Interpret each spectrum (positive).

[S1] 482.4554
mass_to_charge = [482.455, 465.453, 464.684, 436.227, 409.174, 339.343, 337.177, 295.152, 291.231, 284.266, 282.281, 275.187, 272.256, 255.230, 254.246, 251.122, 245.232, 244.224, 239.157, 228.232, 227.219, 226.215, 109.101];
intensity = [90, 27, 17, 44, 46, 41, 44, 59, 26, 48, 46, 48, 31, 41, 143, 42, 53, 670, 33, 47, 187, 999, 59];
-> Likely formula C30H59NO3 ([M+H]+, ion C30H60NO3+). This scan alone may not settle the call. Estimated probability 0.89. RT 9.7 min.
Fragment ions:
  482.455: precursor
  255.230: C16H31O2+
  254.246: C16H32NO+
  228.232: C14H30NO+
  226.215: C14H28NO+
  109.101: C8H13+

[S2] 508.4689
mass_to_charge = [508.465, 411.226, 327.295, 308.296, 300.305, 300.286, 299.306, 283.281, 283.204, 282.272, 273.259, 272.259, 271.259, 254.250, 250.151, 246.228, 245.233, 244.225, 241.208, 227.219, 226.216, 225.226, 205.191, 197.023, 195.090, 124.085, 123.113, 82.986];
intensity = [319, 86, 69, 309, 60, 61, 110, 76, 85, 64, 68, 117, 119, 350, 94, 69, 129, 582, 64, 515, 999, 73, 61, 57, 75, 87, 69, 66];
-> Tentatively the lipid Cer 32:2;O2 (C32H61NO3, [M+H]+). Estimated probability 0.58. RT 9.8 min.
Fragment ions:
  308.296: C20H38NO+
  273.259: C20H33+
  272.259: C16H34NO2+
  244.225: C14H30NO2+
  226.216: C14H28NO+

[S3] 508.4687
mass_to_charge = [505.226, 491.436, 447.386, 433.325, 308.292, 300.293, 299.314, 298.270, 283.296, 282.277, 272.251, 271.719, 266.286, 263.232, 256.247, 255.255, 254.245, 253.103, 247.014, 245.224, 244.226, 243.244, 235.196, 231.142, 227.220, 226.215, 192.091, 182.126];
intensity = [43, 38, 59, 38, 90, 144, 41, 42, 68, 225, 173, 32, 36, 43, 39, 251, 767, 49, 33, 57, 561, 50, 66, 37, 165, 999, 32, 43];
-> Best ion formula, uncertain: C32H62NO3+. This scan alone may not settle the call. Estimated probability 0.82. RT 9.8 min.
Fragment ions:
  308.292: C20H38NO+
  282.277: C18H36NO+
  244.226: C14H30NO2+
  226.215: C14H28NO+

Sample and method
Species: Homo sapiens
Acquired on: maXis
Preparation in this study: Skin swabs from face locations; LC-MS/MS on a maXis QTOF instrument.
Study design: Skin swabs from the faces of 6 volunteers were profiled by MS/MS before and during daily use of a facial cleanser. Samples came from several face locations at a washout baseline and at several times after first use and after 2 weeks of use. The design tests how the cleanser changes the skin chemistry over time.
Run details: material: facial skin swab; time: day 14, 0 hours after use; treatment: Colgate facial cleanser
Title: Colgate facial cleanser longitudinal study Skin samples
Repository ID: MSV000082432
